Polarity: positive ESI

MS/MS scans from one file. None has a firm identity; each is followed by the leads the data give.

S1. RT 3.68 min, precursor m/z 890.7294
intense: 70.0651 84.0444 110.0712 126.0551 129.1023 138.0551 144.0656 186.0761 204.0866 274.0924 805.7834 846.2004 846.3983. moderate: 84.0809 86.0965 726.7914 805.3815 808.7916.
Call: Small ions: 144.0656 C6H10NO3+, 138.0551 C7H8NO2+, 129.1023 C6H13N2O+, 126.0551 C6H8NO2+, 110.0712 C5H8N3+, 86.0965 C5H12N+, 84.0809 C5H10N+, 84.0444 C4H6NO+, 70.0651 C4H8N+. Possible markers: 110.0712 (histidine immonium), 86.0965 (leucine or isoleucine immonium), 84.0809 (lysine or pipecolate immonium). No confident formula. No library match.

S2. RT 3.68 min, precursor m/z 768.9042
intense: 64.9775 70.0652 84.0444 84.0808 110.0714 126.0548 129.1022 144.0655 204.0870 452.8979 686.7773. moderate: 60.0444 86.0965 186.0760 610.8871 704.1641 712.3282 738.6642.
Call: Small ions: 144.0655 C6H10NO3+, 129.1022 C6H13N2O+, 126.0548 C6H8NO2+, 110.0714 C5H8N3+, 86.0965 C5H12N+, 84.0808 C5H10N+, 84.0444 C4H6NO+, 70.0652 C4H8N+, 60.0444 C2H6NO+. Possible markers: 110.0714 (histidine immonium), 86.0965 (leucine or isoleucine immonium), 84.0808 (lysine or pipecolate immonium). No confident formula. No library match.

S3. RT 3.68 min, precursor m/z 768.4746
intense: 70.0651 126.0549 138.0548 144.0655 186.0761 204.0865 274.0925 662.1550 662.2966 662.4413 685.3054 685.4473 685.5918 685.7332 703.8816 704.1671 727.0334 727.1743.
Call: Small ions: 144.0655 C6H10NO3+, 138.0548 C7H8NO2+, 126.0549 C6H8NO2+, 70.0651 C4H8N+. Possible markers: 70.0651 (proline immonium). No confident formula. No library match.

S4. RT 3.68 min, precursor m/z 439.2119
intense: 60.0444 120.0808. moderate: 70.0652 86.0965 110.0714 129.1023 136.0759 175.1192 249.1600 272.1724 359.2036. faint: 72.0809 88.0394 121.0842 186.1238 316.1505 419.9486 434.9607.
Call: Small ions: 136.0759 C8H10NO+, 129.1023 C6H13N2O+, 120.0808 C8H10N+, 110.0714 C5H8N3+, 88.0394 C3H6NO2+, 86.0965 C5H12N+, 72.0809 C4H10N+, 70.0652 C4H8N+, 60.0444 C2H6NO+. Possible markers: 136.0759 (tyrosine immonium), 120.0808 (phenylalanine immonium), 110.0714 (histidine immonium). No confident formula. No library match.

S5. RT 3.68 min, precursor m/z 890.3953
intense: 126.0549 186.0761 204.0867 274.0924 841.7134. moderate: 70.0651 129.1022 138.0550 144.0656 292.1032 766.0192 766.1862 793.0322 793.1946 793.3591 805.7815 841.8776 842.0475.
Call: Small ions: 144.0656 C6H10NO3+, 138.0550 C7H8NO2+, 129.1022 C6H13N2O+, 126.0549 C6H8NO2+, 70.0651 C4H8N+. Possible markers: 70.0651 (proline immonium). No confident formula. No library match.

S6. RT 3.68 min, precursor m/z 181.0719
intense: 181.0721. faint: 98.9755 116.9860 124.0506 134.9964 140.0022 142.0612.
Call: Tentatively Theophylline, Cn1c(=O)c2[nH]cnc2n(C)c1=O (C7H8N4O2, [M+H]+). (p = 0.56).
Peak formulas, by exact mass: 124.0506: C5H6N3O+ (C2H3NO lost); 142.0612: C5H8N3O2+ (C2HN lost); 181.0721: C7H9N4O2+ precursor
Possible structures for C7H8N4O2 [M+H]+ (probability): Theophylline, Cn1c(=O)c2[nH]cnc2n(C)c1=O: 0.56; Paraxanthine, Cn1c(O)nc2ncn(C)c2c1=O: 0.13; 1,9-dimethyl-3H-purine-2,6-dione, Cn1c(=O)[nH]c2c(ncn2C)c1=O: 0.05; none of these: 0.26

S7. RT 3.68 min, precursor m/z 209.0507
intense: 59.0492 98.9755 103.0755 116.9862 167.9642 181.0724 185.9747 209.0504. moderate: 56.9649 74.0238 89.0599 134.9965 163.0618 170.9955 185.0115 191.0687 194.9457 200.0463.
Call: No confident formula. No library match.

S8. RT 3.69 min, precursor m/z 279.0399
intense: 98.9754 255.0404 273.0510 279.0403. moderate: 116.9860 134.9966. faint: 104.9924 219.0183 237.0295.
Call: Likely calcium adduct ion: CaC8H15O8+. (p = 0.84)

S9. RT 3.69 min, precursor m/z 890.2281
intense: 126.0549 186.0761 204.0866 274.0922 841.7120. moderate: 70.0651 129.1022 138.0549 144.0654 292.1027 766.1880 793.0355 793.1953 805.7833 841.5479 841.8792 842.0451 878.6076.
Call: Small ions: 144.0654 C6H10NO3+, 138.0549 C7H8NO2+, 129.1022 C6H13N2O+, 126.0549 C6H8NO2+, 70.0651 C4H8N+. Possible markers: 70.0651 (proline immonium). No confident formula. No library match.

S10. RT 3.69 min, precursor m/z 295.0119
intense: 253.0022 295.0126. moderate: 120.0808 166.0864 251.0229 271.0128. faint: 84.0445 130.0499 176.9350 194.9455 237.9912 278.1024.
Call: Losses from the precursor: C2H2O to 253.0022, CO2 to 251.0229. Small ions: 84.0445 C4H6NO+. No confident formula. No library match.

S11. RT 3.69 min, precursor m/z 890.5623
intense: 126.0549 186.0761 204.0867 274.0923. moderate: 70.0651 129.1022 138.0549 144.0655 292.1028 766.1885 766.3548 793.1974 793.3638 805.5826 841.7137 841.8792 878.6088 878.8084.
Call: Small ions: 144.0655 C6H10NO3+, 138.0549 C7H8NO2+, 129.1022 C6H13N2O+, 126.0549 C6H8NO2+, 70.0651 C4H8N+. Possible markers: 70.0651 (proline immonium). No confident formula. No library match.

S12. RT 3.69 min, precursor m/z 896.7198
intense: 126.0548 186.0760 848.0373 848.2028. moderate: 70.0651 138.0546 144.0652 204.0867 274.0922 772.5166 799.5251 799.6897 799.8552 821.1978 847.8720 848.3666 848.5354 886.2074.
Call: Small ions: 144.0652 C6H10NO3+, 138.0546 C7H8NO2+, 126.0548 C6H8NO2+, 70.0651 C4H8N+. Possible markers: 70.0651 (proline immonium). No confident formula. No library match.

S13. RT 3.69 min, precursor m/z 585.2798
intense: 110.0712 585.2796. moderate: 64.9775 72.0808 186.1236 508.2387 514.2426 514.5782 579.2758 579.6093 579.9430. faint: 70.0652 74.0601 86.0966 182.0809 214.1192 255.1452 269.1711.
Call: Small ions: 110.0712 C5H8N3+, 86.0966 C5H12N+, 74.0601 C3H8NO+, 72.0808 C4H10N+, 70.0652 C4H8N+. Possible markers: 110.0712 (histidine immonium). No confident formula. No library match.

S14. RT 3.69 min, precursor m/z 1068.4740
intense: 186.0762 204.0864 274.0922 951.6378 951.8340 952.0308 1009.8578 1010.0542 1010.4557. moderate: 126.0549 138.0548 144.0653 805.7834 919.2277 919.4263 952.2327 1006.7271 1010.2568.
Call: Small ions: 144.0653 C6H10NO3+, 138.0548 C7H8NO2+, 126.0549 C6H8NO2+. No confident formula. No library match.

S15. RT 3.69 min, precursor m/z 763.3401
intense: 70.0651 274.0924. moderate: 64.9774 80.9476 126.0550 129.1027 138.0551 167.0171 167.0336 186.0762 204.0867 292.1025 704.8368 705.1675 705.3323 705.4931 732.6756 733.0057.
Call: Small ions: 138.0551 C7H8NO2+, 129.1027 C6H13N2O+, 126.0550 C6H8NO2+, 70.0651 C4H8N+. Possible markers: 70.0651 (proline immonium). No confident formula. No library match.

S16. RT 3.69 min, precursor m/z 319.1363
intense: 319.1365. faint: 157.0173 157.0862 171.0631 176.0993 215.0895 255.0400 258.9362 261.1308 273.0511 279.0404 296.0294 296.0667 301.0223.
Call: Tentative composition C12H24NaO8+.

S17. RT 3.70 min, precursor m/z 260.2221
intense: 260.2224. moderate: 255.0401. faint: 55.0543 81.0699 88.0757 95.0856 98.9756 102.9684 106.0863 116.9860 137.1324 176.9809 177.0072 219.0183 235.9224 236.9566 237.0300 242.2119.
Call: Losses from the precursor: H2O to 242.2119. Small ions: 106.0863 C4H12NO2+, 88.0757 C4H10NO+, 55.0543 C4H7+. No confident formula. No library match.

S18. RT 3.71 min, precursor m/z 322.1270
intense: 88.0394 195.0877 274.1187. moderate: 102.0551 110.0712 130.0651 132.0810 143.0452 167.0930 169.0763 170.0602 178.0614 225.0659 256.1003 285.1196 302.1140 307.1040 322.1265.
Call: Small ions: 169.0763 C11H9N2+, 167.0930 C7H11N4O+, 143.0452 C5H7N2O3+, 132.0810 C9H10N+, 130.0651 C9H8N+, 110.0712 C5H8N3+, 102.0551 C4H8NO2+, 88.0394 C3H6NO2+. Possible markers: 130.0651 (indole methylene), 110.0712 (histidine immonium). No confident formula. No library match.

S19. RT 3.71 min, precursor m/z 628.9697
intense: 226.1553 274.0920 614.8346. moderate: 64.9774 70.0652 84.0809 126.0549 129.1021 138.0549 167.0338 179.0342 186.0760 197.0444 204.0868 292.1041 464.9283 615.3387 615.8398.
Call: Small ions: 138.0549 C7H8NO2+, 129.1021 C6H13N2O+, 126.0549 C6H8NO2+, 84.0809 C5H10N+, 70.0652 C4H8N+. Possible markers: 84.0809 (lysine or pipecolate immonium), 70.0652 (proline immonium). No confident formula. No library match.

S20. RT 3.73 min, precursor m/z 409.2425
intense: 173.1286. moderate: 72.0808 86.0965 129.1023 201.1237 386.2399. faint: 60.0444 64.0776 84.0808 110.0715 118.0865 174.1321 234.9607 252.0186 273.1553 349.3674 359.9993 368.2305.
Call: Small ions: 173.1286 C8H17N2O2+, 129.1023 C6H13N2O+, 118.0865 C5H12NO2+, 110.0715 C5H8N3+, 86.0965 C5H12N+, 84.0808 C5H10N+, 72.0808 C4H10N+, 60.0444 C2H6NO+. Possible markers: 86.0965 (leucine or isoleucine immonium). No confident formula. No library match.

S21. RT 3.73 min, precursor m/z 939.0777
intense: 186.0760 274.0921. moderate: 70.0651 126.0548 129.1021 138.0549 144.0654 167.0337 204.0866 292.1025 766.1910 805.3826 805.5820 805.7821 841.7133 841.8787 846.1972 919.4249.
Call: Small ions: 144.0654 C6H10NO3+, 138.0549 C7H8NO2+, 129.1021 C6H13N2O+, 126.0548 C6H8NO2+, 70.0651 C4H8N+. Possible markers: 70.0651 (proline immonium). No confident formula. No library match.

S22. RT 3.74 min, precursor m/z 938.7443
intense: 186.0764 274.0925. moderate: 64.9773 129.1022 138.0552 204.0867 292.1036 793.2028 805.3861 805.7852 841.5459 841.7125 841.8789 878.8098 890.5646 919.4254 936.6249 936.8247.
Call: Small ions: 138.0552 C7H8NO2+, 129.1022 C6H13N2O+. No confident formula. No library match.

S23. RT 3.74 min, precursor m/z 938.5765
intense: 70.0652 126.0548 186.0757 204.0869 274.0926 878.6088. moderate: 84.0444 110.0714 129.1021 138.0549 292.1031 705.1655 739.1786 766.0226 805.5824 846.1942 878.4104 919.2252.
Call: Small ions: 138.0549 C7H8NO2+, 129.1021 C6H13N2O+, 126.0548 C6H8NO2+, 110.0714 C5H8N3+, 84.0444 C4H6NO+, 70.0652 C4H8N+. Possible markers: 110.0714 (histidine immonium), 84.0444 (glutamate or glutamine fragment), 70.0652 (proline immonium). No confident formula. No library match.

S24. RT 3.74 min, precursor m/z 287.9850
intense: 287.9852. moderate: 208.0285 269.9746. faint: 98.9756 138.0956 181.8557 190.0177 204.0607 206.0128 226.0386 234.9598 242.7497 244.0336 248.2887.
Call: Losses from the precursor: H2O to 269.9746, SO3 to 208.0285. Tentative formulas, best first: C6H12NO6P2S+ 0.13. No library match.

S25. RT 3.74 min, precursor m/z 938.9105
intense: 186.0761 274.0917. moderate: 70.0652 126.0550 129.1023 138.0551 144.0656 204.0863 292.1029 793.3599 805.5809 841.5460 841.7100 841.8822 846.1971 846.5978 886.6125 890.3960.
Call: Small ions: 144.0656 C6H10NO3+, 138.0551 C7H8NO2+, 129.1023 C6H13N2O+, 126.0550 C6H8NO2+, 70.0652 C4H8N+. Possible markers: 70.0652 (proline immonium). No confident formula. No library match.
